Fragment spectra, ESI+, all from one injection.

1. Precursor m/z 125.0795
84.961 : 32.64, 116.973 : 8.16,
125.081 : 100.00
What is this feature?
Reads as inorganic or metal-containing ion. A better scan would help confirm this. Elutes at 595 s.

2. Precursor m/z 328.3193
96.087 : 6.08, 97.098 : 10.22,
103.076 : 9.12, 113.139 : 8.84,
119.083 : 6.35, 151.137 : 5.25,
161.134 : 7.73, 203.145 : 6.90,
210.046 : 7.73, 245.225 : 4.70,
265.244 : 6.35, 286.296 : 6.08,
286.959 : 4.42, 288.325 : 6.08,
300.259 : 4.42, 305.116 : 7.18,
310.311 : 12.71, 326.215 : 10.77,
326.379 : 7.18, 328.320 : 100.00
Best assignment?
Ion formula C20H42NO2+; adduct and structure open. A better scan would help confirm this. Elutes at 596 s.

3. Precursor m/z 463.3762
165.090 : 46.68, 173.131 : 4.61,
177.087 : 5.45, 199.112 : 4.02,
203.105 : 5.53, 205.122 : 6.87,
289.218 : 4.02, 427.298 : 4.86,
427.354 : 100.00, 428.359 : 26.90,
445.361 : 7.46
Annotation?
Tentatively Cc1c(C)c2c(c(C)c1O)CCC(C)(CCCC(C)CCCC(C)(O)CCCC(C)(C)O)O2 or a related isomer (C29H50O4, [M+H]+). Class: Prenol lipids. Elutes at 603 s.
Candidates for C29H50O4 [M+H]+, with the chance of each: Cc1c(C)c2c(c(C)c1O)CCC(C)(CCCC(C)CCCC(C)(O)CCCC(C)(C)O)O2 0.37; CC1=C(C)C(=O)C(CCC(C)(O)CCCC(C)CCCC(C)CCCC(C)(C)O)=C(C)C1=O 0.10; Cc1c(C)c2c(c(C)c1O)CCC(C)(CCCC(C)CC(O)CC(C)CCCC(C)(C)O)O2 0.09; Cc1c(C)c2c(c(C)c1O)CC(O)C(C)(CCCC(C)CCCC(C)CCCC(C)CO)O2 (in silico) 0.04; not listed 0.40
Fragment ions: 165.090 = C10H13O2+; 173.131 = C13H17+; 199.112 = C14H15O+; 203.105 = C13H15O2+; 205.122 = C13H17O2+; 289.218 = C19H29O2+; 427.354 = C29H47O2+ (2 H2O lost)

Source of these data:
Organism or sample type: Mus musculus
Instrument: maXis
Preparation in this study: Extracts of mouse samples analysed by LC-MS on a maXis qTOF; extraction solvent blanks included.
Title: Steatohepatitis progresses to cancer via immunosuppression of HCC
